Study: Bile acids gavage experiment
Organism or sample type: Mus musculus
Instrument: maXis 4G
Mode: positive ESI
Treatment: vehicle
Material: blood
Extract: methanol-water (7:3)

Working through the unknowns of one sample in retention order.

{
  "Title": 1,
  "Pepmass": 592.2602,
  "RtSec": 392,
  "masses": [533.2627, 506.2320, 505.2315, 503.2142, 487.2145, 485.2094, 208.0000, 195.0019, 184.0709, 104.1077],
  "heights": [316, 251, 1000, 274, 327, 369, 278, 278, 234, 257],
  "ion": ["C27H43NaO7P+ (CHNO2 lost)", "", "C25H39NaO7P+ (C3H5NO2 lost)", "", "C26H34NO6P+•", "", "", "C3H9NaO6P+", "", "C5H14NO+"]
}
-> Tentatively the lipid LPS 22:6 (C28H44NO9P, [M+Na]+).

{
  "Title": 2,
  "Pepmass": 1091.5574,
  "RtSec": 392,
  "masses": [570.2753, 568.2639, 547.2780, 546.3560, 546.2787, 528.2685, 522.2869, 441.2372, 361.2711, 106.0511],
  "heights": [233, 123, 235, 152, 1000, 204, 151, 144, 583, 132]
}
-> Tentative composition C52H89N2O18P2+. Another ion of the same compound would help confirm this. Some main peaks are unassigned, so the spectrum may be mixed.

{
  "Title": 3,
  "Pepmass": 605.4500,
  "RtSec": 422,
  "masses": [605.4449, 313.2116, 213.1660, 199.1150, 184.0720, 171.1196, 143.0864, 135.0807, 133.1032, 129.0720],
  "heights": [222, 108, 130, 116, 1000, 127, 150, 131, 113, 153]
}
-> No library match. No confident formula. Small ions: 143.0864 C11H11+.

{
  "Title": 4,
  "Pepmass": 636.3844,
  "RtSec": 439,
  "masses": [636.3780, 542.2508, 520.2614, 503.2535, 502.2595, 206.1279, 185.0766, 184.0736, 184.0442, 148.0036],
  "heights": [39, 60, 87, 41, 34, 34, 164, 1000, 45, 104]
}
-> Tentative composition C31H59NO10P+.

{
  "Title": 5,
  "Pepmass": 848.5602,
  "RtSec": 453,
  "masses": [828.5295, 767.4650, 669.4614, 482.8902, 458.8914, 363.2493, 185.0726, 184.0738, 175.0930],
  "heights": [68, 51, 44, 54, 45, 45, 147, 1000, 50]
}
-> Tentative composition C44H83NO12P+. Likely class: Glycerophospholipids.
Possible structures for C44H82NO12P [M+H]+ (probability): 0.12 CCCCCCCCCCCCCCCC(=O)OC(COC(=O)CCCCC(=O)CC1C(O)CC(O)C1C=CC(O)CCCCC)COP(=O)([O-])OCC[N+](C)(C)C | 0.04 CCCCCCCCCCCCCCCC(=O)OCC(COP(=O)([O-])OCC[N+](C)(C)C)OC(=O)CCCC=CCC1C(O)CC(O)OC1C=CC(O)CCCCC | 0.03 CCCCCCCCCCCCCCCC(=O)OCC(COP(=O)([O-])OCC[N+](C)(C)C)OC(=O)CCCCC(=O)CC1C(O)CC(O)C1C=CC(O)CCCCC | 0.81 none of these

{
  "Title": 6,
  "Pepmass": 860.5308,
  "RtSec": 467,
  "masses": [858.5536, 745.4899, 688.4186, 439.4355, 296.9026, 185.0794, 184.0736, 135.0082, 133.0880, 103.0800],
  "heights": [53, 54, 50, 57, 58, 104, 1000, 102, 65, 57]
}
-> Tentative composition C46H80NNaO10P+. Another ion of the same compound would help confirm this.

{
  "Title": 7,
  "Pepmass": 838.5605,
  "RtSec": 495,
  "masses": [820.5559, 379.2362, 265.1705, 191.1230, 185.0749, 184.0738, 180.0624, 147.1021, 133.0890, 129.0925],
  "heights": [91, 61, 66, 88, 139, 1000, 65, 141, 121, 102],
  "ion": ["C46H79NO9P+ (H2O lost)", "", "", "", "", "", "", "C7H15O3+", "C9H11N+•", ""]
}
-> Tentative composition C46H81NO10P+. Likely class: Glycerophospholipids. A better scan would help confirm this.

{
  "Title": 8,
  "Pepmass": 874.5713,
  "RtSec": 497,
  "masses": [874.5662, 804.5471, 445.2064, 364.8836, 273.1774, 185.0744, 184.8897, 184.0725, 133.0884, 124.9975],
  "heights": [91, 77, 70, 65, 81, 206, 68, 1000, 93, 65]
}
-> Tentative composition C46H85NO12P+.
Possible structures for C46H84NO12P [M+H]+ (probability): 0.06 CCCCCCCCC=CCCCCCCCC(=O)OCC(COP(=O)([O-])OCC[N+](C)(C)C)OC(=O)CCCC=CCC1C(O)CC(O)OC1C=CC(O)CCCCC | 0.05 CCCCCCCCCCCCCCCCCC(=O)OCC(COP(=O)([O-])OCC[N+](C)(C)C)OC(=O)CCCC=CCC1C2CC(OO2)C1C=CC(CCCCC)OO | 0.89 none of these

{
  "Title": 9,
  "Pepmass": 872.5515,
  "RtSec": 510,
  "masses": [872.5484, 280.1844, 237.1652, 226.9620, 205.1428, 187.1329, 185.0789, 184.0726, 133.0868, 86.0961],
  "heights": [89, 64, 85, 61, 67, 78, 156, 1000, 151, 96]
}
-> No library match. No confident formula. Small ions: 133.0868 C6H13O3+, 86.0961 C5H12N+. Possible markers: 133.0868 (polyethylene glycol unit).

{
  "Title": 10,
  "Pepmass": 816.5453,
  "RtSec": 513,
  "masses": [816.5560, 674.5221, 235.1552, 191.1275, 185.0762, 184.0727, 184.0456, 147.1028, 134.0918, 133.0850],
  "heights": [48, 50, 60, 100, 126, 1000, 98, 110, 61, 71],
  "ion": ["precursor", "", "C11H23O5+", "C9H19O4+", "", "", "", "C7H15O3+", "", ""]
}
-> Tentative composition C47H79NO8P+.

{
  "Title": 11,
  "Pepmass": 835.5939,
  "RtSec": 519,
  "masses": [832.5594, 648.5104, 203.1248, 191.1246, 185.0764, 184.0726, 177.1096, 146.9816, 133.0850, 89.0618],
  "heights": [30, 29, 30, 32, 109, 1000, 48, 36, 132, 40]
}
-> Tentative composition C47H84N2O8P+.

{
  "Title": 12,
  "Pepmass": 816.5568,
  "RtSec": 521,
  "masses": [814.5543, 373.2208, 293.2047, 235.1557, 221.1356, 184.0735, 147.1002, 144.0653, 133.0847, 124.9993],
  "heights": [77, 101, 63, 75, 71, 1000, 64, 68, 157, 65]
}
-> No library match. No confident formula. Small ions: 144.0653 C6H10NO3+.

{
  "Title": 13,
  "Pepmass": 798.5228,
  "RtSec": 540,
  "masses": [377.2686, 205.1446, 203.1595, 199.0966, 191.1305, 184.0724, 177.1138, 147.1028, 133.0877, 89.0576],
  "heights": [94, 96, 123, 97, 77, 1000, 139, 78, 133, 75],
  "ion": ["C23H37O4+", "C10H21O4+", "", "C10H15O4+", "", "", "", "C7H15O3+", "", ""]
}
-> Tentative composition C43H77NO10P+. Likely class: Glycerophospholipids.

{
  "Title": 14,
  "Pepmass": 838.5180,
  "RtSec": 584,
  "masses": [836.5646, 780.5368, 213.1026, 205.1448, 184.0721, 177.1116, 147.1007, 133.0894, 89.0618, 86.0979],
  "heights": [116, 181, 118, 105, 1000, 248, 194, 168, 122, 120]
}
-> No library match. No confident formula.

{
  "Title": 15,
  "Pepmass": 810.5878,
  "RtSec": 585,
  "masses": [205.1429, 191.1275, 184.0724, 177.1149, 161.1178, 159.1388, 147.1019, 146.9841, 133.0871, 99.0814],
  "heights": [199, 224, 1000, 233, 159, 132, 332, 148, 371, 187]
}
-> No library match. No confident formula. Small ions: 99.0814 C6H11O+.

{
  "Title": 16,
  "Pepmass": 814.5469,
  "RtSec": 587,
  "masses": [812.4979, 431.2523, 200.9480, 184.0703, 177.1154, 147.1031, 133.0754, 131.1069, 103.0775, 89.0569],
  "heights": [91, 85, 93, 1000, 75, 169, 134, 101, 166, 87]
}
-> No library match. No confident formula.

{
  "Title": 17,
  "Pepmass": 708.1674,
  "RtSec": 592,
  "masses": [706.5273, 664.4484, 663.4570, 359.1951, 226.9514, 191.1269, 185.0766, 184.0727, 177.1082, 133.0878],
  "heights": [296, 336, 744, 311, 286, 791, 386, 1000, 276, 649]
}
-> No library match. No confident formula.

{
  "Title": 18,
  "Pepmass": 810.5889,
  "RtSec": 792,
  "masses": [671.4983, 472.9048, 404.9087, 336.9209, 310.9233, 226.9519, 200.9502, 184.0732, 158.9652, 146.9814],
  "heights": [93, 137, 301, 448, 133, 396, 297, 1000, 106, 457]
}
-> The ion is C46H85NO8P+. A better scan would help confirm this. Some main peaks are unassigned, so the spectrum may be mixed.
